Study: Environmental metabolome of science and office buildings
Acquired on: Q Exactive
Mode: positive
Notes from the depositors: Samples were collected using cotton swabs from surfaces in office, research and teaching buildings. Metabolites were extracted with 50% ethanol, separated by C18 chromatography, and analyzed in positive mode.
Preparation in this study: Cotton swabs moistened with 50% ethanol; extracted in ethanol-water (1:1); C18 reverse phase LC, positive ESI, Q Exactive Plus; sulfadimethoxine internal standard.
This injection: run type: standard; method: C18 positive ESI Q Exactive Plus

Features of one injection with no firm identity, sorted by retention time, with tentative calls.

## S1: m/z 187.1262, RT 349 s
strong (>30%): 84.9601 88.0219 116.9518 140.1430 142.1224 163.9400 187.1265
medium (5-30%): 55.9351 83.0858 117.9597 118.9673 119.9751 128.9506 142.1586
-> Best ion formula, uncertain: C9H19N2S+. The call may need more than this one scan. Some main peaks are unassigned, so the spectrum may be mixed.

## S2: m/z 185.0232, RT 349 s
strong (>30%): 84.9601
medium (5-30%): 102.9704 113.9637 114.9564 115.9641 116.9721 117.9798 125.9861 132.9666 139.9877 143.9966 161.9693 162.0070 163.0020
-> Likely inorganic or metal-containing ion.

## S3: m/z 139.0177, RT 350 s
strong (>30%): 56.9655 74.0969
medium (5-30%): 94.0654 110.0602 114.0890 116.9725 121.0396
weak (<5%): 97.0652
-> Unknown.

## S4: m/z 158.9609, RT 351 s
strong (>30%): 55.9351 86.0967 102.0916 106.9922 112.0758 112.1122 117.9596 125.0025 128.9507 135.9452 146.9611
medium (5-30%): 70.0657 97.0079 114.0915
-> Probably not a sample metabolite as such: iron adduct ion, FeC3H5NO3+. A better scan would help confirm this.

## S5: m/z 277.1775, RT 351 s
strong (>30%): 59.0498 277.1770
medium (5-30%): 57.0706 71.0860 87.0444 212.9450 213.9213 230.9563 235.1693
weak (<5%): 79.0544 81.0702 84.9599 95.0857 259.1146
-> Fragments with one fitting formula: 95.0857 C7H11+, 87.0444 C4H7O2+, 81.0702 C6H9+, 79.0544 C6H7+, 71.0860 C5H11+, 59.0498 C3H7O+, 57.0706 C4H9+. Tentative formulas, best first: C15H26NaO3+ (score 0.11, explains 61%).

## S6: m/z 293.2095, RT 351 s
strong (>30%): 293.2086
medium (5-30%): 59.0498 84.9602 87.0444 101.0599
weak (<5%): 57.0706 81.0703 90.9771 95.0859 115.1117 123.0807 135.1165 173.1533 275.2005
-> Mass differences fit H2O to 275.2005. Tentative formulas, best first: C18H29O3+ (score 0.75, explains 81%). Under C18H29O3+: assigned ions: 275.2005 C18H27O2+, 173.1533 C10H21O2+, 135.1165 C10H15+, 123.0807 C8H11O+, 115.1117 C7H15O+, 101.0599 C5H9O2+, 95.0859 C7H11+, 87.0444 C4H7O2+, 81.0703 C6H9+, 59.0498 C3H7O+, 57.0706 C4H9+.

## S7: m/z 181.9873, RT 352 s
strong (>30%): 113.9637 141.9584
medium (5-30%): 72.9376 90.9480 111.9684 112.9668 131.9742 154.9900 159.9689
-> Likely inorganic or metal-containing ion.

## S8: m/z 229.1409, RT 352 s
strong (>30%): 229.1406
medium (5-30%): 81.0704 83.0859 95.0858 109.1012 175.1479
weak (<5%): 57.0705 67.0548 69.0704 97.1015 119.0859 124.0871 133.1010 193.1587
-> Fragments with one fitting formula: 124.0871 C6H10N3+, 57.0705 C4H9+.

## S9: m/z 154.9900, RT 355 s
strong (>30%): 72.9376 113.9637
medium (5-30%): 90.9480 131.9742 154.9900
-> Likely inorganic or metal-containing ion.

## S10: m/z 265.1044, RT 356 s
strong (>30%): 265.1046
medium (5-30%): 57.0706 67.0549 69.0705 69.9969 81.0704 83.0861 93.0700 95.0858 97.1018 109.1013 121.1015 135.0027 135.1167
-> Fragments with one fitting formula: 135.1167 C10H15+, 121.1015 C9H13+, 109.1013 C8H13+, 97.1018 C7H13+, 95.0858 C7H11+, 93.0700 C7H9+, 83.0861 C6H11+, 81.0704 C6H9+, 69.0705 C5H9+, 67.0549 C5H7+, 57.0706 C4H9+.

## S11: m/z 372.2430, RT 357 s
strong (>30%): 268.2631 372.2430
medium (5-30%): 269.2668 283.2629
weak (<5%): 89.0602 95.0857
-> Fragments with one fitting formula: 95.0857 C7H11+, 89.0602 C4H9O2+.

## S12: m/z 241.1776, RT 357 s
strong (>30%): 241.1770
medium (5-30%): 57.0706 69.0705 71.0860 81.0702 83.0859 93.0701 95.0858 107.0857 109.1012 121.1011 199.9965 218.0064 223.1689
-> Likely formula C12H26O3 ([M+Na]+, ion C12H26NaO3+). This ion alone may not settle the call.
Annotated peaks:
- m/z 241.1770 precursor
- m/z 121.1011 C9H13+
- m/z 109.1012 C8H13+
- m/z 107.0857 C8H11+
- m/z 95.0858 C7H11+
- m/z 93.0701 C7H9+
- m/z 83.0859 C6H11+
- m/z 81.0702 C6H9+
- m/z 71.0860 C5H11+
- m/z 69.0705 C5H9+
- m/z 57.0706 C4H9+

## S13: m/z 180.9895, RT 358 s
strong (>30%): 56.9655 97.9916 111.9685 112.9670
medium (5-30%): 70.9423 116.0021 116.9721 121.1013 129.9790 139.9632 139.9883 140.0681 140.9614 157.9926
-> Probably not a sample metabolite as such: calcium adduct ion, CaC3H6N2O3Na+.

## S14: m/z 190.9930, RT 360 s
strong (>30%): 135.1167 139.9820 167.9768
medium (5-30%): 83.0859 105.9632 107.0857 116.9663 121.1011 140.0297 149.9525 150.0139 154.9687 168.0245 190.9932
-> Likely inorganic or metal-containing ion. A better scan would help confirm this.

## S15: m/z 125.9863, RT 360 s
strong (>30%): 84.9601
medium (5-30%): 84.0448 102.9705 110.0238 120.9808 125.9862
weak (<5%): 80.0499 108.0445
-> Probably not a sample metabolite as such: calcium adduct ion, CaC3H4NO2+.

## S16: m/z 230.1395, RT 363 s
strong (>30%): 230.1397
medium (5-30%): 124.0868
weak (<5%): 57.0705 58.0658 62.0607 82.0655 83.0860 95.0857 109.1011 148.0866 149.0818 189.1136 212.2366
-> Best ion formula, uncertain: C12H16N5+.
Annotated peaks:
- m/z 230.1397 precursor
- m/z 189.1136 C10H13N4+ loss of C2H3N
- m/z 149.0818 C7H9N4+ loss of C5H7N
- m/z 148.0866 C8H10N3+ loss of C4H6N2
- m/z 124.0868 C6H10N3+
- m/z 109.1011 C8H13+
- m/z 95.0857 C7H11+
- m/z 83.0860 C6H11+
- m/z 82.0655 C5H8N+
- m/z 58.0658 C3H8N+
- m/z 57.0705 C4H9+

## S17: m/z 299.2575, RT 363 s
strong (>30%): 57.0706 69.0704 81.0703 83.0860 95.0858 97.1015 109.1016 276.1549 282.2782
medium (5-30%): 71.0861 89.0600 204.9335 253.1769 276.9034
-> Composition C18H35O3+; not identified further.
Ranked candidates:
- FA 18:1+1O, CCCCCCCCC1OC1CCCCCCCC(=O)O as [M+H]+ (0.22)
- 9,10-Dihydroxystearic acid, CCCCCCCCC(O)C(O)CCCCCCCC(=O)O as [M+H-H2O]+ (0.12)
- 6,7-dihydroxyoctadecanoic acid, CCCCCCCCCCCC(O)C(O)CCCCC(=O)O as [M+H-H2O]+ (0.06)
- 10-Oxooctadecanoic acid, CCCCCCCCC(=O)CCCCCCCCC(=O)O as [M+H]+ (0.04)
- none of these (0.56)
Annotated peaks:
- m/z 109.1016 C8H13+
- m/z 97.1015 C7H13+
- m/z 95.0858 C7H11+
- m/z 83.0860 C6H11+
- m/z 81.0703 C6H9+
- m/z 71.0861 C5H11+
- m/z 69.0704 C5H9+
- m/z 57.0706 C4H9+

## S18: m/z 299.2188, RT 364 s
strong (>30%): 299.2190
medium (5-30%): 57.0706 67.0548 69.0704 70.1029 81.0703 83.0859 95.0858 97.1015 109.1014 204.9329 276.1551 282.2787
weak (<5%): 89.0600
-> Best ion formula, uncertain: C15H32NaO4+.
Annotated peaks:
- m/z 299.2190 precursor
- m/z 109.1014 C8H13+
- m/z 97.1015 C7H13+
- m/z 95.0858 C7H11+
- m/z 83.0859 C6H11+
- m/z 81.0703 C6H9+
- m/z 69.0704 C5H9+
- m/z 67.0548 C5H7+
- m/z 57.0706 C4H9+

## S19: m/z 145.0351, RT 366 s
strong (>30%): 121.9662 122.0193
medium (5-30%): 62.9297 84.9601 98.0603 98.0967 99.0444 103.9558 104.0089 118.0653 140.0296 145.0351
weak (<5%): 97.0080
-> No annotation.

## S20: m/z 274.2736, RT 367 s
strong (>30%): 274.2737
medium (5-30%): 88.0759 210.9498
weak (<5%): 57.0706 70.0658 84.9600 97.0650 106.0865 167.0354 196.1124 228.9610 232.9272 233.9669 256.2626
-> Composition C16H36NO2+; not identified further.

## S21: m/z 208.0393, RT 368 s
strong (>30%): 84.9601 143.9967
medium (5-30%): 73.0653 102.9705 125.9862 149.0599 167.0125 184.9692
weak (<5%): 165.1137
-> Likely inorganic or metal-containing ion.

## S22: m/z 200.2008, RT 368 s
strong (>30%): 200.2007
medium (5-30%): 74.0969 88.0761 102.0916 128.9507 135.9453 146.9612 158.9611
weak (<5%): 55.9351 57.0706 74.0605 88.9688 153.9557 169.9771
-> Composition C12H26NO+; not identified further.

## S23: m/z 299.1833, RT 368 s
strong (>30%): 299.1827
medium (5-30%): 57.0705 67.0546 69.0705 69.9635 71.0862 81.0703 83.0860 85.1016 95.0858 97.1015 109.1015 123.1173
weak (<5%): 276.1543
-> Fragments with one fitting formula: 123.1173 C9H15+, 109.1015 C8H13+, 97.1015 C7H13+, 95.0858 C7H11+, 85.1016 C6H13+, 83.0860 C6H11+, 81.0703 C6H9+, 71.0862 C5H11+, 69.0705 C5H9+, 67.0546 C5H7+, 57.0705 C4H9+.

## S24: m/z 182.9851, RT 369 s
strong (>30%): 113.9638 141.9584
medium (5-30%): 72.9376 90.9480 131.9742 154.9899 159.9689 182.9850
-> Likely inorganic or metal-containing ion.

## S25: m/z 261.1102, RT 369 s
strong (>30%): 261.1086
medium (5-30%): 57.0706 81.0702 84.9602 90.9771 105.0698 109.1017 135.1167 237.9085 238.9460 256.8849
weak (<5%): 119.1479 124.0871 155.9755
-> Fragments with one fitting formula: 135.1167 C10H15+, 124.0871 C6H10N3+, 109.1017 C8H13+, 105.0698 C8H9+, 81.0702 C6H9+, 57.0706 C4H9+.

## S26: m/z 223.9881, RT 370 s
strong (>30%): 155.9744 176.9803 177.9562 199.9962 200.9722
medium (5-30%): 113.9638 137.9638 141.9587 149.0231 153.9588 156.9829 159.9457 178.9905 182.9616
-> Likely inorganic or metal-containing ion.

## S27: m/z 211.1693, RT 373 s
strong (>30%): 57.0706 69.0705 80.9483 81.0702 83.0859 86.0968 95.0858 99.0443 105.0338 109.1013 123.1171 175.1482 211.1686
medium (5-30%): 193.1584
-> Mass differences fit H2O to 193.1584, 2 H2O to 175.1482. Fragments with one fitting formula: 123.1171 C9H15+, 109.1013 C8H13+, 99.0443 C5H7O2+, 95.0858 C7H11+, 83.0859 C6H11+, 81.0702 C6H9+, 69.0705 C5H9+, 57.0706 C4H9+.

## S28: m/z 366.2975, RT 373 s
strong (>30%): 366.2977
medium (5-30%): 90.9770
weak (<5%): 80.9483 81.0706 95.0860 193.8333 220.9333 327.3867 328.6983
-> Composition C20H41NNaO3+; not identified further. This ion alone may not settle the call.

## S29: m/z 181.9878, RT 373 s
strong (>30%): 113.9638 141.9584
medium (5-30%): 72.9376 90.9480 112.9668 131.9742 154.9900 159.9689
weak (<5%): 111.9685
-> Likely inorganic or metal-containing ion.
